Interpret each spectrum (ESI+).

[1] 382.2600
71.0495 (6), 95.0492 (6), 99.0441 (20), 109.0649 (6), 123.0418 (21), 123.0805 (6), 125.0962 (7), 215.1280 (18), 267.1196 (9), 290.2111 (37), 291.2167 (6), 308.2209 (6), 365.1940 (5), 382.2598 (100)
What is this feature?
Best ion formula, uncertain: C21H36NO5+. tR 2.6 min.
Annotated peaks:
382.2598 = precursor
308.2209 = C18H30NO3+ (C3H6O2 lost)
290.2111 = C18H28NO2+ (C3H8O3 lost)
215.1280 = C11H19O4+
125.0962 = C8H13O+
123.0805 = C8H11O+
109.0649 = C7H9O+
99.0441 = C5H7O2+
95.0492 = C6H7O+
71.0495 = C4H7O+

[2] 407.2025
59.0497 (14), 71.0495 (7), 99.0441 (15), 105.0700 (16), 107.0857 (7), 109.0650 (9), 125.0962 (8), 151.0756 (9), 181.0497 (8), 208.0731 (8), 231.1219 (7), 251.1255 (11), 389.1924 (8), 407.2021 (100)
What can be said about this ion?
Ion C20H32NaO7+, likely [M+Na]+ of C20H32O7; structure open. This scan alone may not settle the call. tR 2.6 min.
Annotated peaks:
407.2021 = precursor
389.1924 = C20H30NaO6+ (H2O lost)
251.1255 = C12H20NaO4+
208.0731 = C11H12O4+•
181.0497 = C9H9O4+
151.0756 = C9H11O2+
125.0962 = C8H13O+
109.0650 = C7H9O+
107.0857 = C8H11+
105.0700 = C8H9+
99.0441 = C5H7O2+
71.0495 = C4H7O+
59.0497 = C3H7O+

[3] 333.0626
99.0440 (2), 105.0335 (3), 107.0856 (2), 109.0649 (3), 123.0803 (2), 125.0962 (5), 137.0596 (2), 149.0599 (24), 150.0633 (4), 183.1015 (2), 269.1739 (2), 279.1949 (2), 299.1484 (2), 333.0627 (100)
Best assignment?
[M+Na]+ of C12H14N4O4S; a weak lead is Sulfadimethoxine, COc1cc(NS(=O)(=O)c2ccc(N)cc2)nc(OC)n1 or something close to it. Another ion of the same compound would help confirm this. tR 2.6 min.
Annotated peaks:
333.0627 = precursor
149.0599 = C9H9O2+
137.0596 = C8H9O2+
125.0962 = C8H13O+
123.0803 = C8H11O+
109.0649 = C7H9O+
107.0856 = C8H11+
105.0335 = C7H5O+
99.0440 = C5H7O2+

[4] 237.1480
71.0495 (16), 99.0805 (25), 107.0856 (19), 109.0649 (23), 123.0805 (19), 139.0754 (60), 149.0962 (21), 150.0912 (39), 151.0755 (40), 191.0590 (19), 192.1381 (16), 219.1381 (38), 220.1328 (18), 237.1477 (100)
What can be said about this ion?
Ion C14H21O3+, likely [M+H]+ of C14H20O3; structure open. tR 2.6 min.
Annotated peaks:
237.1477 = precursor
219.1381 = C14H19O2+ (H2O lost)
151.0755 = C9H11O2+ (C5H10O lost)
149.0962 = C10H13O+ (C4H8O2 lost)
139.0754 = C8H11O2+ (C6H10O lost)
123.0805 = C8H11O+
109.0649 = C7H9O+
107.0856 = C8H11+
99.0805 = C6H11O+
71.0495 = C4H7O+

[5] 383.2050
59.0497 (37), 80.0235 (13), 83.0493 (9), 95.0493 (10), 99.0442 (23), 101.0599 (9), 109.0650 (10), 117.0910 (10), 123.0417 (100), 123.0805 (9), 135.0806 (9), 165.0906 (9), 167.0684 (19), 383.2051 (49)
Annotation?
[M+Na]+ of C18H32O7; best candidate, uncertain: Tributyl citrate, CCCCOC(=O)CC(O)(CC(=O)OCCCC)C(=O)OCCCC. The call may need more than this one scan. tR 2.6 min.
Candidates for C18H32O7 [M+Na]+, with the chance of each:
Tributyl citrate, CCCCOC(=O)CC(O)(CC(=O)OCCCC)C(=O)OCCCC (0.50)
none of these (0.50)
Annotated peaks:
383.2051 = precursor
167.0684 = C7H12NaO3+
165.0906 = C10H13O2+
135.0806 = C9H11O+
123.0805 = C8H11O+
123.0417 = C5H8NaO2+
117.0910 = C6H13O2+
109.0650 = C7H9O+
101.0599 = C5H9O2+
99.0442 = C5H7O2+
95.0493 = C6H7O+
83.0493 = C5H7O+
59.0497 = C3H7O+

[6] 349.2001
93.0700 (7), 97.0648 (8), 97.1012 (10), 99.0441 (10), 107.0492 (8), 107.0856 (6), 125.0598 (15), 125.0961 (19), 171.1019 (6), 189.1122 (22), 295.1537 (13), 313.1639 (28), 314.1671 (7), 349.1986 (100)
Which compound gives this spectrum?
Best ion formula, uncertain: C20H29O5+. This scan alone may not settle the call. tR 2.6 min.
Annotated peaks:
349.1986 = precursor
295.1537 = C16H23O5+ (C4H6 lost)
189.1122 = C9H17O4+
171.1019 = C9H15O3+
125.0961 = C8H13O+
125.0598 = C7H9O2+
107.0856 = C8H11+
107.0492 = C7H7O+
99.0441 = C5H7O2+
97.1012 = C7H13+
97.0648 = C6H9O+
93.0700 = C7H9+

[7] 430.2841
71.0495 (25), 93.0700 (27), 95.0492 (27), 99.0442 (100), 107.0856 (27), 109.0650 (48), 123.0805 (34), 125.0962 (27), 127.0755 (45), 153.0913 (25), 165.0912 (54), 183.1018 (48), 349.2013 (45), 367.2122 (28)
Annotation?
Fragments with one fitting formula: 107.0856 C8H11+, 93.0700 C7H9+, 71.0495 C4H7O+. tR 2.7 min.

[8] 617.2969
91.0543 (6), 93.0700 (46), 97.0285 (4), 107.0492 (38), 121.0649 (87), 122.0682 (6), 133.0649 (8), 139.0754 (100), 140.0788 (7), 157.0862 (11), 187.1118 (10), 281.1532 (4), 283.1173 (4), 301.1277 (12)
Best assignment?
Best ion formula, uncertain: C33H45O11+. tR 2.7 min.
Annotated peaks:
301.1277 = C14H21O7+
283.1173 = C14H19O6+
281.1532 = C19H21O2+
187.1118 = C13H15O+
157.0862 = C8H13O3+
139.0754 = C8H11O2+
133.0649 = C9H9O+
121.0649 = C8H9O+
107.0492 = C7H7O+
97.0285 = C5H5O2+
93.0700 = C7H9+
91.0543 = C7H7+

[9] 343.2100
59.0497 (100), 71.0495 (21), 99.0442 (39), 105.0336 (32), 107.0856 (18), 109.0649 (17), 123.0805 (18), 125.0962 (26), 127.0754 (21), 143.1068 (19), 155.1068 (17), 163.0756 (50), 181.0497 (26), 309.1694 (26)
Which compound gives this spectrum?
Best ion formula, uncertain: C18H31O6+. tR 2.7 min.
Annotated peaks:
309.1694 = C17H25O5+ (CH6O lost)
181.0497 = C9H9O4+
163.0756 = C10H11O2+
155.1068 = C9H15O2+
143.1068 = C8H15O2+
127.0754 = C7H11O2+
125.0962 = C8H13O+
123.0805 = C8H11O+
109.0649 = C7H9O+
107.0856 = C8H11+
105.0336 = C7H5O+
99.0442 = C5H7O2+
71.0495 = C4H7O+
59.0497 = C3H7O+

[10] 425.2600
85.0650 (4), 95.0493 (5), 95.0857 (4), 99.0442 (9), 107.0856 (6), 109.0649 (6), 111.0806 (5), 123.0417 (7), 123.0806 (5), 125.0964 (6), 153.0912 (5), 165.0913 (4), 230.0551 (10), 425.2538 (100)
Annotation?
Fragments with one fitting formula: 107.0856 C8H11+, 95.0857 C7H11+. tR 2.7 min.

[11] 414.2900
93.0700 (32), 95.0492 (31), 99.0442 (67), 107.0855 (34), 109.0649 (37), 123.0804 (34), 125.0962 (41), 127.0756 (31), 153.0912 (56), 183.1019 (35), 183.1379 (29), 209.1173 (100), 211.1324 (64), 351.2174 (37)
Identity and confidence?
Fragments with one fitting formula: 107.0855 C8H11+, 93.0700 C7H9+. tR 2.7 min.

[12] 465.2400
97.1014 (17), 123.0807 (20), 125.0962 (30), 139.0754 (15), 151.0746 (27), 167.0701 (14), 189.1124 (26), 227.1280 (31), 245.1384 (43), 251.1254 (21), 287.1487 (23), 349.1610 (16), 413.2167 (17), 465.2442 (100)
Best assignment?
Fragments with one fitting formula: 97.1014 C7H13+. tR 2.7 min.

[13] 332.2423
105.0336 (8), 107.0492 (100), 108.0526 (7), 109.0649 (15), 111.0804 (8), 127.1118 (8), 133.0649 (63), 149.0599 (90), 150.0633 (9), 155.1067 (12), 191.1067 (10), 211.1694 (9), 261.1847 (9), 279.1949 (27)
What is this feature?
Ion C17H34NO5+, likely [M+NH4]+ of C17H30O5; structure open. tR 2.7 min.
Annotated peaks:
279.1949 = C17H27O3+ (2 H2O + NH3 lost)
261.1847 = C17H25O2+ (H9NO3 lost)
211.1694 = C13H23O2+
155.1067 = C9H15O2+
149.0599 = C9H9O2+
133.0649 = C9H9O+
127.1118 = C8H15O+
111.0804 = C7H11O+
109.0649 = C7H9O+
107.0492 = C7H7O+
105.0336 = C7H5O+

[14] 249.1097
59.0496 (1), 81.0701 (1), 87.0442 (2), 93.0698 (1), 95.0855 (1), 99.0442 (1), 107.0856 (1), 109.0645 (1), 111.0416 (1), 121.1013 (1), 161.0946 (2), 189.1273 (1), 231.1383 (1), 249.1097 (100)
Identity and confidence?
Ion C12H18NaO4+, likely [M+Na]+ of C12H18O4; structure open. tR 2.7 min.
Annotated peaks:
249.1097 = precursor
161.0946 = C9H14NaO+ (C3H4O3 lost)
121.1013 = C9H13+
111.0416 = C4H8NaO2+
109.0645 = C7H9O+
107.0856 = C8H11+
99.0442 = C5H7O2+
95.0855 = C7H11+
93.0698 = C7H9+
87.0442 = C4H7O2+
81.0701 = C6H9+
59.0496 = C3H7O+

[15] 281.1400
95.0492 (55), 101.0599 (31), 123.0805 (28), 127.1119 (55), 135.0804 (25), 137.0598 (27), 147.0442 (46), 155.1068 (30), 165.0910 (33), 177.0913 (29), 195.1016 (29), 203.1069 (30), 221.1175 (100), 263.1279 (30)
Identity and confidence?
Ion C15H21O5+, likely [M+H]+ of C15H20O5; structure open. tR 2.7 min.
Candidates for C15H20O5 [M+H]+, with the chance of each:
Phaseic acid, CC(C=CC1(O)C2(C)COC1(C)CC(=O)C2)=CC(=O)O (0.31)
none of these (0.69)
Annotated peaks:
263.1279 = C15H19O4+ (H2O lost)
221.1175 = C13H17O3+ (C2H4O2 lost)
203.1069 = C13H15O2+ (C2H6O3 lost)
195.1016 = C11H15O3+ (C4H6O2 lost)
177.0913 = C11H13O2+
165.0910 = C10H13O2+
155.1068 = C9H15O2+
147.0442 = C9H7O2+
137.0598 = C8H9O2+
135.0804 = C9H11O+
127.1119 = C8H15O+
123.0805 = C8H11O+
101.0599 = C5H9O2+
95.0492 = C6H7O+

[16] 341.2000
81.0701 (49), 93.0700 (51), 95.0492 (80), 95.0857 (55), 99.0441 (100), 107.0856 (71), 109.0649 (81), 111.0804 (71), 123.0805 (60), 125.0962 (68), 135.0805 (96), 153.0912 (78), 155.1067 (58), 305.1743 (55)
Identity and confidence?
Fragments with one fitting formula: 107.0856 C8H11+, 95.0857 C7H11+, 93.0700 C7H9+, 81.0701 C6H9+. tR 2.7 min.

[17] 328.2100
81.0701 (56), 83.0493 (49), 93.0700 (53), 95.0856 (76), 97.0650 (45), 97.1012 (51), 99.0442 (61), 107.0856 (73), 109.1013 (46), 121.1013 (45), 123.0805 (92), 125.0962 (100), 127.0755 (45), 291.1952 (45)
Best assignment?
Best ion formula, uncertain: C17H30NO5+. This scan alone may not settle the call. tR 2.7 min.
Annotated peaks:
127.0755 = C7H11O2+
125.0962 = C8H13O+
123.0805 = C8H11O+
121.1013 = C9H13+
109.1013 = C8H13+
107.0856 = C8H11+
99.0442 = C5H7O2+
97.1012 = C7H13+
97.0650 = C6H9O+
95.0856 = C7H11+
93.0700 = C7H9+
83.0493 = C5H7O+
81.0701 = C6H9+

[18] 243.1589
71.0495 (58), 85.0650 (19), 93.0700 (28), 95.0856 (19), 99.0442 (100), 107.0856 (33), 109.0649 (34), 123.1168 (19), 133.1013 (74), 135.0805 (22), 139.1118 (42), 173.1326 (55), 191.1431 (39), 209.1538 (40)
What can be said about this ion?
Ion C13H23O4+, likely [M+H]+ of C13H22O4; structure open. tR 2.8 min.
Annotated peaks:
139.1118 = C9H15O+
133.1013 = C10H13+
123.1168 = C9H15+
109.0649 = C7H9O+
107.0856 = C8H11+
99.0442 = C5H7O2+
95.0856 = C7H11+
93.0700 = C7H9+
85.0650 = C5H9O+
71.0495 = C4H7O+

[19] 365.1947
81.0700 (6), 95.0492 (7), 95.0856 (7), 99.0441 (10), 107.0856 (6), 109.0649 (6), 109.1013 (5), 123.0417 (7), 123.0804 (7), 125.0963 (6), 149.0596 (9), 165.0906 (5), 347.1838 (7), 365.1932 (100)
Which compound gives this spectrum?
Ion formula C20H29O6+; adduct and structure open. This scan alone may not settle the call. tR 2.8 min.
Annotated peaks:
365.1932 = precursor
347.1838 = C20H27O5+ (H2O lost)
165.0906 = C10H13O2+
149.0596 = C9H9O2+
125.0963 = C8H13O+
123.0804 = C8H11O+
109.1013 = C8H13+
109.0649 = C7H9O+
107.0856 = C8H11+
99.0441 = C5H7O2+
95.0856 = C7H11+
95.0492 = C6H7O+
81.0700 = C6H9+

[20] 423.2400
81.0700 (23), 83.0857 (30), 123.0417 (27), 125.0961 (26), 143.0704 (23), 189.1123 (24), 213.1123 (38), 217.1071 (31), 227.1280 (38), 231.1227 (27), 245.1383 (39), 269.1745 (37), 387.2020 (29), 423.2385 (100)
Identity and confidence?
Fragments with one fitting formula: 83.0857 C6H11+, 81.0700 C6H9+. tR 2.8 min.

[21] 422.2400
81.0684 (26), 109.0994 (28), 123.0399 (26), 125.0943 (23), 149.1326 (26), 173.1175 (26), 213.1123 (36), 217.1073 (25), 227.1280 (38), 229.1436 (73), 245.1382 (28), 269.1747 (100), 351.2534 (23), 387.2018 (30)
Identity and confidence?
Best ion formula, uncertain: C19H36NO9+. tR 2.8 min.
Annotated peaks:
387.2018 = C19H31O8+ (H2O + NH3 lost)
269.1747 = C15H25O4+
245.1382 = C12H21O5+
229.1436 = C12H21O4+
227.1280 = C12H19O4+
217.1073 = C10H17O5+
213.1123 = C11H17O4+
173.1175 = C9H17O3+
149.1326 = C11H17+

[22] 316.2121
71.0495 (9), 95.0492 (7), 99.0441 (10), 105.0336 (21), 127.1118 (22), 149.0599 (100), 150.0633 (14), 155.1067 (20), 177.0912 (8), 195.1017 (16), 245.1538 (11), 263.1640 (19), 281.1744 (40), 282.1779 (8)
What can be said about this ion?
Ion C16H30NO5+, likely [M+NH4]+ of C16H26O5; structure open. tR 2.8 min.
Annotated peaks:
281.1744 = C16H25O4+ (H2O + NH3 lost)
263.1640 = C16H23O3+ (2 H2O + NH3 lost)
245.1538 = C16H21O2+ (H9NO3 lost)
155.1067 = C9H15O2+
149.0599 = C9H9O2+
127.1118 = C8H15O+
105.0336 = C7H5O+
99.0441 = C5H7O2+
95.0492 = C6H7O+
71.0495 = C4H7O+

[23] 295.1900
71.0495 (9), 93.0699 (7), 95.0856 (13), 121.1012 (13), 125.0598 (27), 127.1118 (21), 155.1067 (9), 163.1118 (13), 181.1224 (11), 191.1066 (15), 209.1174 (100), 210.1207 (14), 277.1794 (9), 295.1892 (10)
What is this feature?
Ion C17H27O4+, likely [M+H]+ of C17H26O4; structure open. tR 2.8 min.
Annotated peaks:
295.1892 = precursor
277.1794 = C17H25O3+ (H2O lost)
209.1174 = C12H17O3+ (C5H10O lost)
191.1066 = C12H15O2+
181.1224 = C11H17O2+
163.1118 = C11H15O+
155.1067 = C9H15O2+
127.1118 = C8H15O+
125.0598 = C7H9O2+
121.1012 = C9H13+
95.0856 = C7H11+
93.0699 = C7H9+
71.0495 = C4H7O+

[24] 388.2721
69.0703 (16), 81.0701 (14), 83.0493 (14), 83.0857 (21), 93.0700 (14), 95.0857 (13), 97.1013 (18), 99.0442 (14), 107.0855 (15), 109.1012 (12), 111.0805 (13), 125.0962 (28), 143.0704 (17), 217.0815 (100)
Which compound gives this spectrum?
Fragments with one fitting formula: 109.1012 C8H13+, 107.0855 C8H11+, 97.1013 C7H13+, 95.0857 C7H11+, 93.0700 C7H9+, 83.0857 C6H11+, 81.0701 C6H9+, 69.0703 C5H9+. tR 2.8 min.

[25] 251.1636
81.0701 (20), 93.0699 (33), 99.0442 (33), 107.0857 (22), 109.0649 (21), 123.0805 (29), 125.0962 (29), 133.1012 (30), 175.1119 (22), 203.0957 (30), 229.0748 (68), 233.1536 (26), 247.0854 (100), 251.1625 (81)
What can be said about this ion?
Ion C15H23O3+, likely [M+H]+ of C15H22O3; structure open. tR 2.8 min.
Candidates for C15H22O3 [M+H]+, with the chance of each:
2-cis,4-trans-xanthoxin, CC(C=CC12OC1(C)CC(O)CC2(C)C)=CC=O (0.20)
none of these (0.80)
Annotated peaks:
251.1625 = precursor
233.1536 = C15H21O2+ (H2O lost)
175.1119 = C12H15O+ (C3H8O2 lost)
133.1012 = C10H13+
125.0962 = C8H13O+
123.0805 = C8H11O+
109.0649 = C7H9O+
107.0857 = C8H11+
99.0442 = C5H7O2+
93.0699 = C7H9+
81.0701 = C6H9+

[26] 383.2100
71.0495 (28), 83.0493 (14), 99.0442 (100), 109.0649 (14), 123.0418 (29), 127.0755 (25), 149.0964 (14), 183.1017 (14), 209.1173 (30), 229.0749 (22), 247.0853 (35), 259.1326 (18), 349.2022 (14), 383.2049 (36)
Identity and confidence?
Fragments with one fitting formula: 71.0495 C4H7O+. tR 2.8 min.

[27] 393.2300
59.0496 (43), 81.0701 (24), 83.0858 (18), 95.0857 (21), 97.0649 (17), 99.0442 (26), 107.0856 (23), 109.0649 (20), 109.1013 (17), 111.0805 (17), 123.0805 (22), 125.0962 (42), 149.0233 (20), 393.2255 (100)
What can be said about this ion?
Best ion formula, uncertain: C22H33O6+. This scan alone may not settle the call. tR 2.8 min.
Annotated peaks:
393.2255 = precursor
149.0233 = C8H5O3+
125.0962 = C8H13O+
123.0805 = C8H11O+
111.0805 = C7H11O+
109.1013 = C8H13+
109.0649 = C7H9O+
107.0856 = C8H11+
99.0442 = C5H7O2+
97.0649 = C6H9O+
95.0857 = C7H11+
83.0858 = C6H11+
81.0701 = C6H9+
59.0496 = C3H7O+

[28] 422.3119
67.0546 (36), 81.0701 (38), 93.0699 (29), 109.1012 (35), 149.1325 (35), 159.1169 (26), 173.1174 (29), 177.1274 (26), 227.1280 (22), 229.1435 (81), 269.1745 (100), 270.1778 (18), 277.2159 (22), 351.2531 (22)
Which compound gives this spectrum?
Ion formula C21H44NO7+; adduct and structure open. Class: Fatty Acyls. tR 2.8 min.
Annotated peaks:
351.2531 = C21H35O4+ (H9NO3 lost)
277.2159 = C18H29O2+
229.1435 = C12H21O4+
227.1280 = C12H19O4+
177.1274 = C12H17O+
173.1174 = C9H17O3+
159.1169 = C12H15+
149.1325 = C11H17+
109.1012 = C8H13+
93.0699 = C7H9+
81.0701 = C6H9+
67.0546 = C5H7+

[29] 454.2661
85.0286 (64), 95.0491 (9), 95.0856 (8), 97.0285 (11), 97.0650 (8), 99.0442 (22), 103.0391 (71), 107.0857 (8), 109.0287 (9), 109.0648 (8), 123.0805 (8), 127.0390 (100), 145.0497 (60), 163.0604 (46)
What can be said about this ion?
Ion C20H40NO10+, likely [M+NH4]+ of C20H36O10; structure open. This scan alone may not settle the call. tR 2.8 min.
Annotated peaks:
163.0604 = C6H11O5+
145.0497 = C6H9O4+
127.0390 = C6H7O3+
123.0805 = C8H11O+
109.0648 = C7H9O+
109.0287 = C6H5O2+
107.0857 = C8H11+
103.0391 = C4H7O3+
99.0442 = C5H7O2+
97.0650 = C6H9O+
97.0285 = C5H5O2+
95.0856 = C7H11+
95.0491 = C6H7O+
85.0286 = C4H5O2+

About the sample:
Species: Homo sapiens
Acquired on: Q Exactive
Sample: method: C18 reverse phase, positive ESI, Q Exactive; material: arm skin swab; extract: ethanol-water (9:1); time: day 6
